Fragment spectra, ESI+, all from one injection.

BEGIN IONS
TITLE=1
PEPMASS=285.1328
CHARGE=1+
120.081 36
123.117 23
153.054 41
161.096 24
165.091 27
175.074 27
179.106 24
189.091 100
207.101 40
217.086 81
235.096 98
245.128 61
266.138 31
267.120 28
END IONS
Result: Low-mass fragments fit 165.091 C10H13O2+, 153.054 C8H9O3+, 123.117 C9H15+, 120.081 C8H10N+. It comes off at 188 s.

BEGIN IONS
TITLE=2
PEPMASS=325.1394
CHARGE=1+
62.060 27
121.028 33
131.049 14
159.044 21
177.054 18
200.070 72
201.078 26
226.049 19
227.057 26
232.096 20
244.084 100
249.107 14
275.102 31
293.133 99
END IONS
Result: Low-mass fragments fit 62.060 C2H8NO+. It comes off at 199 s.

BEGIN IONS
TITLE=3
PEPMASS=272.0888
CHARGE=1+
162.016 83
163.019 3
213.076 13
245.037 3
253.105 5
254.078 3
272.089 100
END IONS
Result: Candidate ion formulas, none certain: C8H19NO7P+ (67% of fragment height); C13H15NNaO4+ (75% of fragment height). The first would be C8H18NO7P as [M+H]+. Under C8H19NO7P+: main product ions: 254.078 C8H17NO6P+, 162.016 CH9NO6P+. It comes off at 219 s.

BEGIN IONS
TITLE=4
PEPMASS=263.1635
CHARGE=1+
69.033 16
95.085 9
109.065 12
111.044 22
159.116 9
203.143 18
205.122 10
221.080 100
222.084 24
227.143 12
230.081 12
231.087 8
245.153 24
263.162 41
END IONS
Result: The ion is C16H23O3+. It comes off at 208 s.

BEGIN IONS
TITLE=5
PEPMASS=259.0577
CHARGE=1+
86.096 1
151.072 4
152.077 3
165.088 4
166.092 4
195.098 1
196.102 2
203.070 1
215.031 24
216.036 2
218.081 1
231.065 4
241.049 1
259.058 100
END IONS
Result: C12H12NaO5+; most likely C12H12O5 as [M+Na]+. No structure assigned. Another ion of the same compound would help confirm this. (p = 0.75). It comes off at 184 s.
Peak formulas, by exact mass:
215.031 = C10H8NaO4+ loss of C2H4O
259.058 = C12H12NaO5+ precursor

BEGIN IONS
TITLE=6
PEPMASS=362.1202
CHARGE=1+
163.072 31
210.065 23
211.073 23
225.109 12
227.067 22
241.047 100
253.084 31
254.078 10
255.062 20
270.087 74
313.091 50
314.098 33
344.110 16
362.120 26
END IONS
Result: Best ion formula, uncertain: C16H21NNaO7+. Another ion of the same compound would help confirm this. (p = 0.50). It comes off at 213 s.
Peak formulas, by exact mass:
163.072 = C8H12NaO2+ loss of C8H9NO5
210.065 = C12H11NaO2+•
211.073 = C12H12NaO2+ loss of C4H9NO5
225.109 = C10H18NaO4+ loss of C6H3NO3
227.067 = C12H12NaO3+ loss of C4H9NO4
241.047 = C12H10NaO4+ loss of C4H11NO3
254.078 = C13H13NNaO3+ loss of C3H8O4
255.062 = C13H12NaO4+ loss of C3H9NO3
314.098 = C15H17NNaO5+ loss of CH4O2
344.110 = C16H19NNaO6+ loss of H2O
362.120 = C16H21NNaO7+ precursor

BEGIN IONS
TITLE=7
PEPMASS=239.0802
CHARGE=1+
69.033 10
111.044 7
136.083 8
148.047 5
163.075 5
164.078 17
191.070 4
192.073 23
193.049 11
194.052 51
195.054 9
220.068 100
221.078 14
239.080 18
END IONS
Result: Low-mass fragments fit 111.044 C6H7O2+, 69.033 C4H5O+. It comes off at 202 s.

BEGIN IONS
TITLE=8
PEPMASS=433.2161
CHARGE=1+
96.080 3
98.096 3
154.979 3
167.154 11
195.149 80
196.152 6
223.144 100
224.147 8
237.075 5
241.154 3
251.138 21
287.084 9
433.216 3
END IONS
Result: Candidate ion formulas, none certain: C19H33N2O9+ (80% of fragment height). Low-mass fragments fit 167.154 C10H19N2+. It comes off at 208 s.

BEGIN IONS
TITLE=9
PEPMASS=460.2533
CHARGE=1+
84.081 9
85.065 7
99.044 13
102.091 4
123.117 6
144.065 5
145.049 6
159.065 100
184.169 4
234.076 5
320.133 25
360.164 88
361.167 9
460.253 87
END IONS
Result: C22H38NO9+; most likely C22H37NO9 as [M+H]+. No structure assigned. (p = 0.80). It comes off at 191 s.
Peak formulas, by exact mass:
84.081 = C5H10N+
85.065 = C5H9O+
99.044 = C5H7O2+
102.091 = C5H12NO+
123.117 = C9H15+
144.065 = C6H10NO3+
145.049 = C6H9O4+
159.065 = C7H11O4+
184.169 = C11H22NO+
234.076 = C12H12NO4+
320.133 = C13H22NO8+ loss of C9H16O
360.164 = C16H26NO8+ loss of C6H12O
460.253 = C22H38NO9+ precursor
Chance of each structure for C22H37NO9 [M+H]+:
18% COC(=O)CCC(=O)OCCOC(=O)CCC(=O)OCCN1C(C)(C)CC(O)CC1(C)C (in silico)
82% not listed

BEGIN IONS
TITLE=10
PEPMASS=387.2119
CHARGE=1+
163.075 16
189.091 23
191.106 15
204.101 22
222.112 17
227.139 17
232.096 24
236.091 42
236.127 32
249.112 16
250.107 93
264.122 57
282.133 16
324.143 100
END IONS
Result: Candidate ion formulas, none certain: C18H31N2O7+ (57% of fragment height). It comes off at 182 s.

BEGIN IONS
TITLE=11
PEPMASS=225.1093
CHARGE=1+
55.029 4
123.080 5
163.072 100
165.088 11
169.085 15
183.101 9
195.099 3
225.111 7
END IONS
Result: Candidate ion formulas, none certain: C10H18NaO4+ (75% of fragment height). Precursor loses C2H4O2 to 165.088. It comes off at 200 s.

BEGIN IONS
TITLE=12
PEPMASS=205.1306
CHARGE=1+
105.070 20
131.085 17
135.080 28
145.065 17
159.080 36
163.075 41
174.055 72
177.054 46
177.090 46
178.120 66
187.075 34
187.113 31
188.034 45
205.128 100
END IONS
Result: Precursor loses HCN to 178.120. It comes off at 215 s.

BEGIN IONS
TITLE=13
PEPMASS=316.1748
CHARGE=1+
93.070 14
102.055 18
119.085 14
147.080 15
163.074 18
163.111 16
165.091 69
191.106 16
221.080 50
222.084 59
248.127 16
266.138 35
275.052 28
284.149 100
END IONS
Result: C15H26NO6+; most likely C15H25NO6 as [M+H]+. No structure assigned. (p = 0.84). It comes off at 191 s.
Peak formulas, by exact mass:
93.070 = C7H9+
102.055 = C4H8NO2+
119.085 = C9H11+ loss of C6H15NO6
147.080 = C10H11O+ loss of C5H15NO5
163.111 = C11H15O+ loss of C4H11NO5
165.091 = C10H13O2+ loss of C5H13NO4
191.106 = C12H15O2+ loss of C3H11NO4
221.080 = C12H13O4+ loss of C3H13NO2
248.127 = C14H18NO3+ loss of CH8O3
266.138 = C14H20NO4+ loss of CH6O2
284.149 = C14H22NO5+ loss of CH4O

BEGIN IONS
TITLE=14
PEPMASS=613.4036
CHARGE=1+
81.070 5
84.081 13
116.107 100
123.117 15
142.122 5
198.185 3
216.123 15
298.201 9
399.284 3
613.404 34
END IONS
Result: C32H57N2O9+; most likely C32H56N2O9 as [M+H]+. No structure assigned. (p = 0.78). It comes off at 190 s.
Peak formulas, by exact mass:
81.070 = C6H9+
84.081 = C5H10N+
116.107 = C6H14NO+
123.117 = C9H15+
142.122 = C8H16NO+
216.123 = C10H18NO4+
298.201 = C16H28NO4+
613.404 = C32H57N2O9+ precursor

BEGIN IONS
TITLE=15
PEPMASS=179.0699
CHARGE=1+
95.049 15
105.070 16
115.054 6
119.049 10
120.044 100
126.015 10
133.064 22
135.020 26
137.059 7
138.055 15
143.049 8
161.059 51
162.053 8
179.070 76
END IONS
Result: C10H11O3+; most likely C10H10O3 as [M+H]+. No structure assigned. It comes off at 194 s.

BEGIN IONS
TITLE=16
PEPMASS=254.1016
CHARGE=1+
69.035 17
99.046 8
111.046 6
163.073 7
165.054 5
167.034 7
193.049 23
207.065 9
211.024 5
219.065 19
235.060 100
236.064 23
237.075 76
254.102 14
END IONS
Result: C12H16NO5+; most likely C12H12O5 as [M+NH4]+. No structure assigned. Much of the strong signal is not assigned to this ion. It comes off at 201 s.

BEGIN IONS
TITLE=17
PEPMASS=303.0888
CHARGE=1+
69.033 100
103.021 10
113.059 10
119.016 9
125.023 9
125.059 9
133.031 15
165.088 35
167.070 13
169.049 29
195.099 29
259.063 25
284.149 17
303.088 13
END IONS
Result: Best ion formula, uncertain: C13H19O6S+. Another ion of the same compound would help confirm this. (p = 0.65). It comes off at 189 s.
Peak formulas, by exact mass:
69.033 = C4H5O+
103.021 = C4H7OS+
113.059 = C6H9O2+ loss of C7H10O4S
119.016 = C4H7O2S+ loss of C9H12O4
125.023 = C6H5O3+ loss of C7H14O3S
125.059 = C7H9O2+ loss of C6H10O4S
133.031 = C5H9O2S+ loss of C8H10O4
167.070 = C9H11O3+ loss of C4H8O3S
169.049 = C8H9O4+ loss of C5H10O2S
259.063 = C11H15O5S+ loss of C2H4O
303.088 = C13H19O6S+ precursor

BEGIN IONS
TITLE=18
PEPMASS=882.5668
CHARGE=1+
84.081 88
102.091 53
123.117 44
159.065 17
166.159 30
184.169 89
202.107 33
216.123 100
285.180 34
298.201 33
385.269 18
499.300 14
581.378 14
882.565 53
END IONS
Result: Low-mass fragments fit 166.159 C11H20N+, 159.065 C7H11O4+, 123.117 C9H15+, 102.091 C5H12NO+, 84.081 C5H10N+. It comes off at 185 s.

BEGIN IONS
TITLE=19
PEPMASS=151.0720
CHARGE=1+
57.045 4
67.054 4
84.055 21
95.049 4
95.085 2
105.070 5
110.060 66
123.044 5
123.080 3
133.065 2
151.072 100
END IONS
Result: Low-mass fragments fit 110.060 C6H8NO+, 95.049 C6H7O+, 84.055 C3H6N3+, 67.054 C5H7+, 57.045 C2H5N2+. It comes off at 184 s.

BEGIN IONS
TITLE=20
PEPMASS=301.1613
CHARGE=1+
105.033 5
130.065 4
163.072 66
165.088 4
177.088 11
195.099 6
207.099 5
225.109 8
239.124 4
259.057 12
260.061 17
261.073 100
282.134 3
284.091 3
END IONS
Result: Best ion formula, uncertain: C11H21N6O4+. Another ion of the same compound would help confirm this. Much of the strong signal is not assigned to this ion. It comes off at 220 s.

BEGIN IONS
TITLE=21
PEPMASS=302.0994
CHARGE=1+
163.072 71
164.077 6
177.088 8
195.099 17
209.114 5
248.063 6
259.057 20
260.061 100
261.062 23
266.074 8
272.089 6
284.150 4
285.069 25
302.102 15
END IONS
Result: Best ion formula, uncertain: C14H17NNaO5+. This scan alone may not settle the call. It comes off at 197 s.

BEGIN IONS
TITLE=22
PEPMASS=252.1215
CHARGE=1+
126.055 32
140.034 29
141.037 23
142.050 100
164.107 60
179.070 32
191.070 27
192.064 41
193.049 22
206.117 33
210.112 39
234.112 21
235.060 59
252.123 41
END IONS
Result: Precursor loses H2O to 234.112, CH2O2 to 206.117, C3H9N to 193.049. Low-mass fragments fit 164.107 C10H14NO+, 142.050 C6H8NO3+, 140.034 C6H6NO3+, 126.055 C6H8NO2+. It comes off at 212 s.

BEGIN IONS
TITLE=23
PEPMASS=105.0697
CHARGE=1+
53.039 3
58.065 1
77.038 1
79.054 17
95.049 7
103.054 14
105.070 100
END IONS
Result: The ion is C8H9+. It comes off at 191 s.

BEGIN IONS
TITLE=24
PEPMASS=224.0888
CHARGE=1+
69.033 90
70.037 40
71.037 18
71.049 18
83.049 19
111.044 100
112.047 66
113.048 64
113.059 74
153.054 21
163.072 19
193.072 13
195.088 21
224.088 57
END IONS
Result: Best ion formula, uncertain: C9H15NNaO4+. Another ion of the same compound would help confirm this. (p = 0.79). It comes off at 208 s.
Peak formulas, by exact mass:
69.033 = C4H5O+ loss of C5H10NNaO3
71.049 = C4H7O+ loss of C5H8NNaO3
83.049 = C5H7O+ loss of C4H8NNaO3
111.044 = C6H7O2+ loss of C3H8NNaO2
113.059 = C6H9O2+ loss of C3H6NNaO2
153.054 = C8H9O3+ loss of CH6NNaO
163.072 = C8H12NaO2+ loss of CH3NO2
224.088 = C9H15NNaO4+ precursor

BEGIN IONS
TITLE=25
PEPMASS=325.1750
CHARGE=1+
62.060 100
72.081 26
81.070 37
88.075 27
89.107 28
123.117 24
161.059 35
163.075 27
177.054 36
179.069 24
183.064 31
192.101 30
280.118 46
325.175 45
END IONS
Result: Best ion formula, uncertain: C16H25N2O5+. This scan alone may not settle the call. (p = 0.78). It comes off at 196 s.
Peak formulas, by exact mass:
62.060 = C2H8NO+
72.081 = C4H10N+
81.070 = C6H9+
88.075 = C4H10NO+
89.107 = C4H13N2+
123.117 = C9H15+
161.059 = C10H9O2+ loss of C6H16N2O3
163.075 = C10H11O2+ loss of C6H14N2O3
177.054 = C10H9O3+ loss of C6H16N2O2
179.069 = C10H11O3+ loss of C6H14N2O2
183.064 = C9H11O4+ loss of C7H14N2O
192.101 = C11H14NO2+ loss of C5H11NO3
280.118 = C14H18NO5+ loss of C2H7N
325.175 = C16H25N2O5+ precursor

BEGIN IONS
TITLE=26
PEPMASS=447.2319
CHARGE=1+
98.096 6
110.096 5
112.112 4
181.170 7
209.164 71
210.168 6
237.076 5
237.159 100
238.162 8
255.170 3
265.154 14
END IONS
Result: Low-mass fragments fit 110.096 C7H12N+, 98.096 C6H12N+. It comes off at 214 s.

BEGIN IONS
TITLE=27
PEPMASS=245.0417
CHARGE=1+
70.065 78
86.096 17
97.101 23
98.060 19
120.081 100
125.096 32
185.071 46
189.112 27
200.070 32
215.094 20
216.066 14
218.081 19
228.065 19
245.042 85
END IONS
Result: Low-mass fragments fit 98.060 C5H8NO+, 70.065 C4H8N+. It comes off at 201 s.

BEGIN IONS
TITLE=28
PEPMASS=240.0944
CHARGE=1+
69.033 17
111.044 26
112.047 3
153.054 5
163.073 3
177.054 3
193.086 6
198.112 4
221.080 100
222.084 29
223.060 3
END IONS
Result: C12H15O5+; most likely C12H14O5 as [M+H]+. No structure assigned. What was isolated is the M+1 isotope of that ion. (p = 0.80). It comes off at 200 s.

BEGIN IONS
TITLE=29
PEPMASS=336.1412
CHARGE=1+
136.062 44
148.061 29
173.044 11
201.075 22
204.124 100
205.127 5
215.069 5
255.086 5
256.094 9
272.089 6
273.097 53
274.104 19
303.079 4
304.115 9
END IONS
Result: Best ion formula, uncertain: C15H23NNaO6+. Another ion of the same compound would help confirm this. It comes off at 190 s.

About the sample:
Organism: Alternaria
Instrument: Q Exactive
Study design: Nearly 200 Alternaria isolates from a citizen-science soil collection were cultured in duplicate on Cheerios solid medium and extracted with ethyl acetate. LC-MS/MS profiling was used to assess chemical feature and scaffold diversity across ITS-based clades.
Material: fungal culture extract
Time: 3 weeks
Extract: ethyl acetate
Method: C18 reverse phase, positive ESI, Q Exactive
Dataset: Chemical and Genetic Fungal Diversity
Accession: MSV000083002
